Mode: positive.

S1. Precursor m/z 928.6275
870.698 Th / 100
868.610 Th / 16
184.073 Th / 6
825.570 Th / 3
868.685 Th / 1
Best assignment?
Precursor loses C2H4O2 to 868.610. Tentative composition C48H92NNaO12P+. Another ion of the same compound would help confirm this. Much of the strong signal is not assigned to this ion. Retention time: 540 s.

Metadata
Organism or sample type: Mus musculus
Strain: C57BL/6
Treatment: high-fat diet plus streptozotocin
Material: sciatic nerve
Time: 16 weeks of age
Title: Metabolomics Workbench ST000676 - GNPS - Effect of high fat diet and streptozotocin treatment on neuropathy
